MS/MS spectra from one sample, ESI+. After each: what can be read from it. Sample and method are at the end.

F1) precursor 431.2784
95.087 (rel. int. 4)
107.087 (rel. int. 3)
121.102 (rel. int. 4) [C9H13+]
133.102 (rel. int. 4) [C10H13+]
135.114 (rel. int. 3)
145.101 (rel. int. 6) [C11H13+]
147.118 (rel. int. 6)
149.135 (rel. int. 3)
159.116 (rel. int. 3) [C12H15+]
161.133 (rel. int. 4)
199.147 (rel. int. 5) [C15H19+]
201.163 (rel. int. 4) [C15H21+]
207.135 (rel. int. 3) [C11H20NaO2+]
215.178 (rel. int. 3) [C16H23+]
355.262 (rel. int. 12) [C24H35O2+ (H5NaO3 lost)]
356.265 (rel. int. 6)
373.273 (rel. int. 4) [C24H37O3+ (H3NaO2 lost)]
374.279 (rel. int. 3)
411.223 (rel. int. 5)
414.285 (rel. int. 3)
429.240 (rel. int. 11)
431.277 (rel. int. 100) [C24H40NaO5+ (precursor)]
Interpretation: The ion is C24H40NaO5+. This scan alone may not settle the call. (p = 0.96). Retention 5.0 min.

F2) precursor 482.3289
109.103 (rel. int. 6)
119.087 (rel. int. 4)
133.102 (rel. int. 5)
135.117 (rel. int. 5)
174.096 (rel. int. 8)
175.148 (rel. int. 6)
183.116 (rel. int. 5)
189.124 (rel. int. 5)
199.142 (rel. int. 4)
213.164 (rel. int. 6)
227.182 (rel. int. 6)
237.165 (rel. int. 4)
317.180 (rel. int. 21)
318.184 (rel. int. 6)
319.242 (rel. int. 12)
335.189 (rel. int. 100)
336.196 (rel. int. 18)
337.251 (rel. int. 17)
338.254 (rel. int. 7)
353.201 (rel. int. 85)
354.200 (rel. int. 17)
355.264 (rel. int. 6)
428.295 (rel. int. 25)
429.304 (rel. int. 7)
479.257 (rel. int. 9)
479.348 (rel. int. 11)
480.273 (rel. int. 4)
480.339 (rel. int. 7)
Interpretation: C27H48NO4S+; most likely C27H47NO4S as [M+H]+. No structure assigned. Retention 5.0 min.

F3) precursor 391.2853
105.070 (rel. int. 16) [C8H9+]
107.085 (rel. int. 13) [C8H11+]
119.085 (rel. int. 23) [C9H11+]
121.102 (rel. int. 12)
133.101 (rel. int. 36) [C10H13+]
135.116 (rel. int. 13) [C10H15+]
145.101 (rel. int. 21) [C11H13+]
147.116 (rel. int. 56) [C11H15+]
157.100 (rel. int. 16) [C12H13+]
159.116 (rel. int. 33) [C12H15+]
161.132 (rel. int. 47) [C12H17+]
173.132 (rel. int. 12) [C13H17+]
185.132 (rel. int. 10) [C14H17+]
199.148 (rel. int. 13) [C15H19+ (C9H20O4 lost)]
207.137 (rel. int. 27) [C13H19O2+ (C11H20O2 lost)]
211.147 (rel. int. 15) [C16H19+ (C8H20O4 lost)]
213.164 (rel. int. 24) [C16H21+ (C8H18O4 lost)]
227.178 (rel. int. 12) [C17H23+ (C7H16O4 lost)]
231.175 (rel. int. 22)
245.155 (rel. int. 10)
247.169 (rel. int. 15) [C16H23O2+ (C8H16O2 lost)]
259.170 (rel. int. 10)
261.184 (rel. int. 15) [C17H25O2+ (C7H14O2 lost)]
337.254 (rel. int. 9)
353.248 (rel. int. 10)
355.264 (rel. int. 100)
356.268 (rel. int. 23)
373.275 (rel. int. 19)
Interpretation: C24H39O4+; most likely C24H38O4 as [M+H]+. No structure assigned. (p = 0.78). Retention 5.2 min.
Structure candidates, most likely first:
  CC(CCC(=O)O)C1CCC2C3CC(=O)C4CC(O)CCC4(C)C3CCC12C as [M+H]+, p=0.16
  3beta,7beta-Dihydroxychol-5-en-24-oic Acid, CC(CCC(=O)O)C1CCC2C3C(O)C=C4CC(O)CCC4(C)C3CCC12C as [M+H]+, p=0.06
  Muricholic acid, CC(CCC(=O)O)C1CCC2C3C(O)C(O)C4CC(O)CCC4(C)C3CCC12C as [M+H-H2O]+, p=0.04
  12alpha-hydroxy-3-oxo-5beta-cholan-24-oate, CC(CCC(=O)O)C1CCC2C3CCC4CC(=O)CCC4(C)C3CC(O)C12C as [M+H]+, p=0.04
  not listed, p=0.70

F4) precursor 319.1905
107.087 (rel. int. 11)
119.084 (rel. int. 14)
131.084 (rel. int. 6)
135.079 (rel. int. 13) [C9H11O+ (C10H16O3 lost)]
137.095 (rel. int. 15) [C9H13O+ (C10H14O3 lost)]
145.102 (rel. int. 7)
149.096 (rel. int. 19) [C10H13O+ (C9H14O3 lost)]
151.074 (rel. int. 8) [C9H11O2+ (C10H16O2 lost)]
163.112 (rel. int. 7) [C11H15O+ (C8H12O3 lost)]
165.091 (rel. int. 100) [C10H13O2+ (C9H14O2 lost)]
166.092 (rel. int. 11)
175.111 (rel. int. 9) [C12H15O+ (C7H12O3 lost)]
177.088 (rel. int. 12)
189.090 (rel. int. 14) [C12H13O2+ (C7H14O2 lost)]
191.107 (rel. int. 8) [C12H15O2+ (C7H12O2 lost)]
192.107 (rel. int. 7)
202.093 (rel. int. 7)
203.105 (rel. int. 47)
204.111 (rel. int. 13)
205.121 (rel. int. 11) [C13H17O2+ (C6H10O2 lost)]
215.109 (rel. int. 6)
217.124 (rel. int. 15)
227.143 (rel. int. 6) [C16H19O+ (C3H8O3 lost)]
227.180 (rel. int. 7)
231.134 (rel. int. 6)
273.184 (rel. int. 6) [C18H25O2+ (CH2O2 lost)]
283.173 (rel. int. 15)
301.180 (rel. int. 9)
Interpretation: C19H27O4+; most likely C19H26O4 as [M+H]+. No structure assigned. This scan alone may not settle the call. (p = 0.80). Retention 5.2 min.
Structure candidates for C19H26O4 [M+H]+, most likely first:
  Cc1c(C)c2c(c(C)c1O)C=CC(C)(CCCC(C)C(=O)O)O2 (in silico), p=0.11
  not listed, p=0.89

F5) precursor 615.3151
146.057 (rel. int. 7)
180.102 (rel. int. 4) [C10H14NO2+]
190.084 (rel. int. 4) [C9H13NNaO2+]
202.083 (rel. int. 47) [C10H13NNaO2+]
203.089 (rel. int. 5)
281.164 (rel. int. 3)
313.152 (rel. int. 100) [C16H22N2NaO3+]
314.155 (rel. int. 19)
315.158 (rel. int. 3)
325.152 (rel. int. 53) [C17H22N2NaO3+]
326.156 (rel. int. 10)
365.139 (rel. int. 2)
366.155 (rel. int. 2)
367.160 (rel. int. 4)
490.230 (rel. int. 11) [C26H33N3NaO5+ (C7H11NO lost)]
491.234 (rel. int. 3)
615.315 (rel. int. 49) [C33H44N4NaO6+ (precursor)]
Interpretation: [M+Na]+ of C33H44N4O6, probably Urobilinogen, CCC1=C(C)C(Cc2[nH]c(Cc3[nH]c(CC4NC(=O)C(C)=C4CC)c(C)c3CCC(=O)O)c(CCC(=O)O)c2C)NC1=O. (p = 0.72). Retention 5.3 min.
Structure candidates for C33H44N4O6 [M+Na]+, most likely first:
  Urobilinogen, CCC1=C(C)C(Cc2[nH]c(Cc3[nH]c(CC4NC(=O)C(C)=C4CC)c(C)c3CCC(=O)O)c(CCC(=O)O)c2C)NC1=O, p=0.72
  CCC1=C(C)C(Cc2[nH]c(Cc3[nH]c(CC4NC(=O)C(CC)=C4C)c(C)c3CCC(=O)O)c(CCC(=O)O)c2C)NC1=O, p=0.08
  not listed, p=0.20

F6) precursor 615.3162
146.057 (rel. int. 8) [C7H9NNaO+]
148.072 (rel. int. 4)
180.103 (rel. int. 4)
190.084 (rel. int. 2)
202.083 (rel. int. 56) [C10H13NNaO2+]
203.084 (rel. int. 4)
281.128 (rel. int. 5) [C17H17N2O2+]
281.161 (rel. int. 4)
313.152 (rel. int. 100) [C16H22N2NaO3+]
314.155 (rel. int. 16)
315.168 (rel. int. 29)
316.170 (rel. int. 4)
325.152 (rel. int. 43) [C17H22N2NaO3+]
326.155 (rel. int. 8)
327.168 (rel. int. 8) [C19H23N2O3+]
367.160 (rel. int. 4)
413.240 (rel. int. 4)
492.247 (rel. int. 5)
493.195 (rel. int. 2)
511.204 (rel. int. 3)
615.315 (rel. int. 14)
Interpretation: [M+Na]+ of C33H44N4O6; best candidate, uncertain: Urobilinogen, CCC1=C(C)C(Cc2[nH]c(Cc3[nH]c(CC4NC(=O)C(C)=C4CC)c(C)c3CCC(=O)O)c(CCC(=O)O)c2C)NC1=O. (p = 0.56). Retention 5.3 min.
Structure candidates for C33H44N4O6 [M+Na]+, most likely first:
  Urobilinogen, CCC1=C(C)C(Cc2[nH]c(Cc3[nH]c(CC4NC(=O)C(C)=C4CC)c(C)c3CCC(=O)O)c(CCC(=O)O)c2C)NC1=O, p=0.56
  CCC1=C(C)C(Cc2[nH]c(Cc3[nH]c(CC4NC(=O)C(CC)=C4C)c(C)c3CCC(=O)O)c(CCC(=O)O)c2C)NC1=O, p=0.16
  not listed, p=0.28

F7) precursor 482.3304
75.027 (rel. int. 16) [C3H7S+]
92.053 (rel. int. 6) [C3H10NS+]
147.117 (rel. int. 6) [C11H15+]
149.096 (rel. int. 8) [C10H13O+]
159.116 (rel. int. 8) [C12H15+]
174.094 (rel. int. 20) [C8H16NOS+]
185.132 (rel. int. 7) [C14H17+]
199.148 (rel. int. 14) [C15H19+]
209.132 (rel. int. 20) [C16H17+]
211.148 (rel. int. 9) [C16H19+]
213.163 (rel. int. 19) [C16H21+]
225.162 (rel. int. 9) [C17H21+]
227.143 (rel. int. 25)
227.180 (rel. int. 13)
228.143 (rel. int. 6)
229.157 (rel. int. 7) [C16H21O+]
241.193 (rel. int. 10)
293.227 (rel. int. 7)
295.242 (rel. int. 8)
319.242 (rel. int. 33) [C24H31+ (C3H17NO4S lost)]
320.245 (rel. int. 9)
337.253 (rel. int. 73) [C24H33O+ (C3H15NO3S lost)]
338.255 (rel. int. 22)
380.294 (rel. int. 11) [C26H38NO+ (CH10O3S lost)]
428.298 (rel. int. 100) [C27H42NOS+ (3 H2O lost)]
429.302 (rel. int. 30)
430.298 (rel. int. 8) [C23H44NO4S+ (C4H4 lost)]
446.308 (rel. int. 9) [C27H44NO2S+ (2 H2O lost)]
Interpretation: [M+H]+ of C27H47NO4S; best candidate, uncertain: CSCCNC(=O)CCC(C)C1CCC2C3C(O)CC4CC(O)CCC4(C)C3CC(O)C12C. (p = 0.53). Retention 5.4 min.
Structure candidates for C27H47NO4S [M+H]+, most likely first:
  CSCCNC(=O)CCC(C)C1CCC2C3C(O)CC4CC(O)CCC4(C)C3CC(O)C12C, p=0.53
  CSCCNC(=O)CCC(C)C1CCC2C3C(O)C(O)C4CC(O)CCC4(C)C3CCC12C, p=0.09
  not listed, p=0.38

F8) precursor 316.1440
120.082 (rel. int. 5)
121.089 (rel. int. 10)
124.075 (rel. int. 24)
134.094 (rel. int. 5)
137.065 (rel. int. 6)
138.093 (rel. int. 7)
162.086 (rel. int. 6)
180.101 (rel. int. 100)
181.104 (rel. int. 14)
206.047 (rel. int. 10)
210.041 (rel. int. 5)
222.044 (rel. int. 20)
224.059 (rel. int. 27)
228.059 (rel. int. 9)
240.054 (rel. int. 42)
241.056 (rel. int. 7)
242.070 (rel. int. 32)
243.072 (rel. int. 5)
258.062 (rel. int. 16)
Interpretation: Likely calcium adduct ion: CaC13H26NO5+. (p = 0.51). Retention 5.4 min.

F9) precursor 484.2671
86.100 (rel. int. 3)
88.038 (rel. int. 5)
98.982 (rel. int. 5)
109.101 (rel. int. 6) [C8H13+]
149.095 (rel. int. 82)
150.100 (rel. int. 11)
155.011 (rel. int. 8)
173.021 (rel. int. 14) [C3H10O6P+]
184.073 (rel. int. 11) [C5H15NO4P+]
189.130 (rel. int. 4)
207.210 (rel. int. 3)
216.984 (rel. int. 5)
225.220 (rel. int. 8) [C15H29O+]
226.229 (rel. int. 4)
234.994 (rel. int. 6)
243.231 (rel. int. 4) [C15H31O2+]
299.258 (rel. int. 100) [C18H35O3+ (C3H8NO6P lost)]
300.260 (rel. int. 24)
301.262 (rel. int. 4)
311.261 (rel. int. 3)
312.252 (rel. int. 15) [C18H34NO3+ (C3H9O6P lost)]
313.252 (rel. int. 3)
379.220 (rel. int. 4)
423.191 (rel. int. 7)
424.189 (rel. int. 3)
435.184 (rel. int. 8)
453.195 (rel. int. 6)
481.327 (rel. int. 3)
Interpretation: Tentatively the lipid LPS 15:0 (C21H42NO9P, [M+H]+). This scan alone may not settle the call. (p = 0.62). Retention 6.1 min.

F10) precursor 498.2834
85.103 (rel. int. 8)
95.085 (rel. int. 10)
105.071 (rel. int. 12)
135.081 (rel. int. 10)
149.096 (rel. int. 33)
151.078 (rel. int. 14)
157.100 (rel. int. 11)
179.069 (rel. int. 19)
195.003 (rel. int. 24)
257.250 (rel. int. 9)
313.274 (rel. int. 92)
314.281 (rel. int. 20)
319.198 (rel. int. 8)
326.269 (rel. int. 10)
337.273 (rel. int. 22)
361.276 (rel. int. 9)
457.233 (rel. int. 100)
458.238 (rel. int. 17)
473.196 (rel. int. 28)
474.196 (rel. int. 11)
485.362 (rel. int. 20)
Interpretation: The ion is C22H45NO9P+. This scan alone may not settle the call. Retention 6.2 min.

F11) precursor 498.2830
86.097 (rel. int. 3)
88.039 (rel. int. 5) [C3H6NO2+]
124.999 (rel. int. 4)
155.010 (rel. int. 9) [C3H8O5P+]
173.020 (rel. int. 4)
184.073 (rel. int. 100) [C5H15NO4P+]
185.076 (rel. int. 4)
313.274 (rel. int. 45)
314.277 (rel. int. 10)
315.282 (rel. int. 2)
326.267 (rel. int. 5) [C19H36NO3+ (C3H9O6P lost)]
495.309 (rel. int. 4)
496.315 (rel. int. 4)
Interpretation: Tentatively the lipid LPS 16:0 (C22H44NO9P, [M+H]+). (p = 0.54). Retention 6.4 min.

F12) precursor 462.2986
81.071 (rel. int. 2)
84.081 (rel. int. 4) [C5H10N+]
93.068 (rel. int. 3)
95.086 (rel. int. 5) [C7H11+]
98.984 (rel. int. 3)
107.085 (rel. int. 3)
109.101 (rel. int. 5) [C8H13+]
121.102 (rel. int. 3)
135.115 (rel. int. 3)
142.026 (rel. int. 3)
149.095 (rel. int. 9) [C10H13O+]
155.010 (rel. int. 8) [C3H8O5P+]
163.151 (rel. int. 2)
189.129 (rel. int. 2)
290.284 (rel. int. 100) [C20H36N+ (C3H9O6P lost)]
291.287 (rel. int. 22)
308.295 (rel. int. 36) [C20H38NO+ (C3H7O5P lost)]
309.299 (rel. int. 9)
388.261 (rel. int. 7) [C20H39NO4P+ (C3H6O2 lost)]
389.263 (rel. int. 2)
444.287 (rel. int. 7) [C23H43NO5P+ (H2O lost)]
462.301 (rel. int. 15) [C23H45NO6P+ (precursor)]
Interpretation: Probably LPE O-18:3, C23H44NO6P, as [M+H]+. (p = 0.84). Retention 6.4 min.

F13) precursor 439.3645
95.087 (rel. int. 3)
109.102 (rel. int. 5)
112.087 (rel. int. 9) [C5H10N3+]
114.102 (rel. int. 6) [C5H12N3+]
115.087 (rel. int. 10) [C5H11N2O+]
116.070 (rel. int. 27) [C5H10NO2+]
117.075 (rel. int. 3)
121.101 (rel. int. 3) [C9H13+]
130.097 (rel. int. 7) [C5H12N3O+]
133.102 (rel. int. 3)
135.112 (rel. int. 3) [C5H15N2O2+]
149.095 (rel. int. 18) [C10H13O+]
158.092 (rel. int. 41) [C6H12N3O2+]
159.096 (rel. int. 6)
165.092 (rel. int. 4)
175.118 (rel. int. 32) [C6H15N4O2+]
176.119 (rel. int. 5)
247.243 (rel. int. 3)
266.284 (rel. int. 7) [C18H36N+ (C6H11N3O3 lost)]
336.327 (rel. int. 3)
379.332 (rel. int. 3) [C23H43N2O2+ (CH4N2O lost)]
380.317 (rel. int. 29)
381.318 (rel. int. 6)
422.339 (rel. int. 14)
423.340 (rel. int. 4)
439.363 (rel. int. 100) [C24H47N4O3+ (precursor)]
Interpretation: Probably FA 18:1 amide of arginine, C24H46N4O3, as [M+H]+. (p = 0.85). Retention 6.5 min.

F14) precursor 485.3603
162.022 (rel. int. 4)
187.036 (rel. int. 32) [C9H8NaO3+]
188.039 (rel. int. 4)
321.276 (rel. int. 50) [C19H38NaO2+ (C10H12O2 lost)]
322.281 (rel. int. 9)
453.369 (rel. int. 12)
454.361 (rel. int. 4)
483.379 (rel. int. 43)
485.360 (rel. int. 100) [C29H50NaO4+ (precursor)]
Interpretation: C29H50NaO4+; most likely C29H50O4 as [M+Na]+. No structure assigned. This ion alone may not settle the call. (p = 0.82). Retention 8.2 min.

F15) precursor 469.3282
151.075 (rel. int. 2) [C9H11O2+]
155.014 (rel. int. 3)
172.047 (rel. int. 8)
173.057 (rel. int. 5) [C9H10NaO2+]
187.037 (rel. int. 26) [C9H8NaO3+]
188.036 (rel. int. 2)
190.058 (rel. int. 3)
213.088 (rel. int. 2) [C12H14NaO2+]
319.261 (rel. int. 31)
320.265 (rel. int. 5)
341.306 (rel. int. 2)
467.322 (rel. int. 5)
469.327 (rel. int. 100)
Interpretation: Ion formula probably C28H46NaO4+. This ion alone may not settle the call. (p = 0.84). Retention 8.4 min.

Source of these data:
Organism or sample type: Mus musculus
MS platform: impact
Method: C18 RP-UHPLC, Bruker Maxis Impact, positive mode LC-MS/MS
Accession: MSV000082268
